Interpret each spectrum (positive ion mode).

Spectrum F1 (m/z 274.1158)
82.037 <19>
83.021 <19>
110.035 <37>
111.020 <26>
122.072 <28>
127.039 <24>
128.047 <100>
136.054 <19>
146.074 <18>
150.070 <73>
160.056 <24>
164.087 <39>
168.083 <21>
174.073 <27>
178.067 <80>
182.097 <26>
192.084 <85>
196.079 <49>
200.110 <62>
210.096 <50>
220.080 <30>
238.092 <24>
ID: By mass alone: 127.039 C6H7O3+. Retention 1.0 min.

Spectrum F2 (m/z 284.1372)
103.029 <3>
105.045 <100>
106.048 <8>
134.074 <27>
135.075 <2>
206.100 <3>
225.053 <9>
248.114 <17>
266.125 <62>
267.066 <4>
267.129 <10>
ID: Mass differences fit H2O to 266.125. By mass alone: 105.045 C6H5N2+. Retention 0.8 min.

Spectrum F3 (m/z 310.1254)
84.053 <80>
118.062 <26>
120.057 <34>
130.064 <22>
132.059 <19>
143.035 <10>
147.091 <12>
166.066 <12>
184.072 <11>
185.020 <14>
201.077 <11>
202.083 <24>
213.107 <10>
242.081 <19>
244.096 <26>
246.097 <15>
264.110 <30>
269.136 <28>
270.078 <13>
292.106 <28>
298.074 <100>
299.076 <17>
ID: By mass alone: 147.091 C9H11N2+. Retention 0.6 min.

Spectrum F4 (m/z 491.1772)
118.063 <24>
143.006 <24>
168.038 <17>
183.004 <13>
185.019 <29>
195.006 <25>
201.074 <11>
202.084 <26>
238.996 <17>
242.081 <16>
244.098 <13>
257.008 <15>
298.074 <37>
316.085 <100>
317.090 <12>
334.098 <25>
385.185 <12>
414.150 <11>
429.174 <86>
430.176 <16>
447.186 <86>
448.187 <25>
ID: Mass differences fit CO2 to 447.186. Retention 0.7 min.

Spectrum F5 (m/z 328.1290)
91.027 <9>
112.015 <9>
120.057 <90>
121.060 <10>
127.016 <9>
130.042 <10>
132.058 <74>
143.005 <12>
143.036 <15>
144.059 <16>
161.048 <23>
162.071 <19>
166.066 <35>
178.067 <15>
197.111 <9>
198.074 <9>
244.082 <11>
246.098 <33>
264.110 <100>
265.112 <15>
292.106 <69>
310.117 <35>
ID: Mass differences fit H2O to 310.117. Retention 0.6 min.

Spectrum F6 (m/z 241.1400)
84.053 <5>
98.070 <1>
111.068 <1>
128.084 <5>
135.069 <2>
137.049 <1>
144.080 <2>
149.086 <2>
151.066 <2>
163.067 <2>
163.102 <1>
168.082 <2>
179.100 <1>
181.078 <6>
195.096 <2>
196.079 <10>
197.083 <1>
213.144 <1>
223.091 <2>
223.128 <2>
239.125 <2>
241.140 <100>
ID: Mass differences fit H2O to 223.128, CO to 213.144. Retention 0.5 min.

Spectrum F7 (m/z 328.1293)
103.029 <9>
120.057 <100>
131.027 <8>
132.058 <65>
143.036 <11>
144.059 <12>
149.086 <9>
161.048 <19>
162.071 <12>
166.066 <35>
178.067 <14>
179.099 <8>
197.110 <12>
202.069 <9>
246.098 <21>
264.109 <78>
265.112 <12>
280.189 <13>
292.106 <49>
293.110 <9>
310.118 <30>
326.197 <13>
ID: Mass differences fit H2O to 310.118. Retention 0.5 min.

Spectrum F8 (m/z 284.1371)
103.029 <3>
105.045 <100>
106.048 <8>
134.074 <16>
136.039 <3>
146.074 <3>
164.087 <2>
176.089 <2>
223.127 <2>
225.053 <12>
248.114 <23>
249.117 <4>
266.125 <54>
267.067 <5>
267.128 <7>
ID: Mass differences fit H2O to 266.125. By mass alone: 105.045 C6H5N2+. Candidate ion formulas, none certain: C11H18N5O4+ (score 0.45, explains 61%). Retention 0.8 min.

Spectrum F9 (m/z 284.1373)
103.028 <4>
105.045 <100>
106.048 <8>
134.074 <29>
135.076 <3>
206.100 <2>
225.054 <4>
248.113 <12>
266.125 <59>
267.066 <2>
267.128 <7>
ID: Mass differences fit H2O to 266.125. By mass alone: 105.045 C6H5N2+. Candidate ion formulas, none certain: C11H18N5O4+ (score 0.39, explains 64%). Retention 0.7 min.

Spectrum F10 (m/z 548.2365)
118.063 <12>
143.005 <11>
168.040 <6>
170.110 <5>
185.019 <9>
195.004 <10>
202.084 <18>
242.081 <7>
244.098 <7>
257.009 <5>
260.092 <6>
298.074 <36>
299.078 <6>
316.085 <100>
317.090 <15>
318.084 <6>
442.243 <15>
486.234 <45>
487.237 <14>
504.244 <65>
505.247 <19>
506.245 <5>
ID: Mass differences fit CO2 to 504.244. By mass alone: 168.040 C6H6N3O3+. Retention 0.8 min.

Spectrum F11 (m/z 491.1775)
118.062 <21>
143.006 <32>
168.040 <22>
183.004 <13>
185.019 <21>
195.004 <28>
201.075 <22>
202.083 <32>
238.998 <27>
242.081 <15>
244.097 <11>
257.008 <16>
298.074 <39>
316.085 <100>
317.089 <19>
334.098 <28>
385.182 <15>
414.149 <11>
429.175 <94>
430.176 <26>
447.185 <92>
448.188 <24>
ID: Mass differences fit CO2 to 447.185. By mass alone: 168.040 C6H6N3O3+. Retention 0.7 min.

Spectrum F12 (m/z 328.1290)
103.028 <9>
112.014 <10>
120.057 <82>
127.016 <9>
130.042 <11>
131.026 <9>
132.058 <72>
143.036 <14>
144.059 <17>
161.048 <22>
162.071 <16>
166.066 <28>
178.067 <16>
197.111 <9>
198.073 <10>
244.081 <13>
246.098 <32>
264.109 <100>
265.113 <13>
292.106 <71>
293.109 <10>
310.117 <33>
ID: Mass differences fit H2O to 310.117. Retention 0.6 min.

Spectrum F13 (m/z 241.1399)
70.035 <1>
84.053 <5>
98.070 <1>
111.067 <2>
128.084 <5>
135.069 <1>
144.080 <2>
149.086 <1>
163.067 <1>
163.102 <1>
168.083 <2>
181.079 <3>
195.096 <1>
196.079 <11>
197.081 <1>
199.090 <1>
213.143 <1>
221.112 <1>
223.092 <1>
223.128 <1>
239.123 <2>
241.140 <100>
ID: By mass alone: 144.080 C10H10N+, 98.070 C4H8N3+. Retention 0.4 min.

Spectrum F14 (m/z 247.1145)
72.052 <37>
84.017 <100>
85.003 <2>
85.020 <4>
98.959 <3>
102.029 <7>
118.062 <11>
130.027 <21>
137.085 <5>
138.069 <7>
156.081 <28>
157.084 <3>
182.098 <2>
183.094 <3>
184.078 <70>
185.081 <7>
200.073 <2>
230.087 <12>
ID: Mass differences fit NH3 to 230.087. Retention 0.5 min.

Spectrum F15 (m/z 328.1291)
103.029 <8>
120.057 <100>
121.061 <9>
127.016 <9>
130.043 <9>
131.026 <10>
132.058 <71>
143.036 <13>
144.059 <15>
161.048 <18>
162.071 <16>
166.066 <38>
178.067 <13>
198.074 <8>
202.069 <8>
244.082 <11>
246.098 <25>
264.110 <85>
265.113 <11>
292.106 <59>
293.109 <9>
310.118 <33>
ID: Mass differences fit H2O to 310.118. Retention 0.5 min.

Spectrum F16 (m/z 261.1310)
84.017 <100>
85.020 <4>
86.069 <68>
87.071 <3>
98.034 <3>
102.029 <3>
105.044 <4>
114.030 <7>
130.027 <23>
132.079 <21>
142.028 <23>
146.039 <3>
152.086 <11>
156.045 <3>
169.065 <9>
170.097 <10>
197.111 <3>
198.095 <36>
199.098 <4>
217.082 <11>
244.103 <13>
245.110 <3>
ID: Mass differences fit NH3 to 244.103. Retention 0.9 min.

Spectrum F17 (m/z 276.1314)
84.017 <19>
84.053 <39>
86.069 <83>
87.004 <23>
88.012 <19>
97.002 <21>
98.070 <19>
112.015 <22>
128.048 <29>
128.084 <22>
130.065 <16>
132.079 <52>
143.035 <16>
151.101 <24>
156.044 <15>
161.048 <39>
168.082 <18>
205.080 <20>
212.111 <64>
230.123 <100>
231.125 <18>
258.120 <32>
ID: Mass differences fit H2O to 258.120. Retention 0.4 min.

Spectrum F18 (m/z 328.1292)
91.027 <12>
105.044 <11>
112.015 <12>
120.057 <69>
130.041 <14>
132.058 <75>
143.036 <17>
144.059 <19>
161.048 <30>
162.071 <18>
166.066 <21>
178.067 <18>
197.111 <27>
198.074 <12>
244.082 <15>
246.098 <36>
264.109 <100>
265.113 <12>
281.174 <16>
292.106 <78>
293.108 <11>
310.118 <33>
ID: Mass differences fit H2O to 310.118. By mass alone: 105.044 C6H5N2+. Retention 0.6 min.

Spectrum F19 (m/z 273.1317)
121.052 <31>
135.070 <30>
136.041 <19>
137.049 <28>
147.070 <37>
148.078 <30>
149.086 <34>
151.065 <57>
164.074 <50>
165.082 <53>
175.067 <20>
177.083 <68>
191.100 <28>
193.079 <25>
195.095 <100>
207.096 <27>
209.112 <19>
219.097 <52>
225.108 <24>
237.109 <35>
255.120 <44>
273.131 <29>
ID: Mass differences fit H2O to 255.120, 2 H2O to 237.109. Retention 0.5 min.

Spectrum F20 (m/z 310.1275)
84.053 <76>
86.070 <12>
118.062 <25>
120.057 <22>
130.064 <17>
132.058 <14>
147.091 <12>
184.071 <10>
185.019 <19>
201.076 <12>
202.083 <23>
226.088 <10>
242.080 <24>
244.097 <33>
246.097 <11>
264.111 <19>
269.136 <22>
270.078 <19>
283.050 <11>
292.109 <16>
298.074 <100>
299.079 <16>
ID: Mass differences fit C6H12O6 to 130.064. By mass alone: 147.091 C9H11N2+. Retention 0.6 min.

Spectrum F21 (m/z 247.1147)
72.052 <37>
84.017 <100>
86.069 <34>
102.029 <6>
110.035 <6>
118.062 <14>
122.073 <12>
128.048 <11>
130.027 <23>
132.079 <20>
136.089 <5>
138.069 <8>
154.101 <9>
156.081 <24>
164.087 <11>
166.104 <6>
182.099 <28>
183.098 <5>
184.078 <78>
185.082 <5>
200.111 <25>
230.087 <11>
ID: Mass differences fit NH3 to 230.087. Retention 0.5 min.

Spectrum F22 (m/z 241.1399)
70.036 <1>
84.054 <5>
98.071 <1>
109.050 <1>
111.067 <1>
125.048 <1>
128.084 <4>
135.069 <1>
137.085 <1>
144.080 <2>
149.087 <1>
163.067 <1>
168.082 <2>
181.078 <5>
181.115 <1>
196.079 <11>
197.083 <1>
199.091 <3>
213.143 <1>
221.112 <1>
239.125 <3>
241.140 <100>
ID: By mass alone: 98.071 C4H8N3+. Retention 0.4 min.

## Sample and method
Study organism: Several mushrooms species
Instrument: impact HD
Extract: methanol
Setting: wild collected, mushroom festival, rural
Material: mushroom fruiting body tissue
Study: Mount Pisgah Mushrooms 2019 Samples
Repository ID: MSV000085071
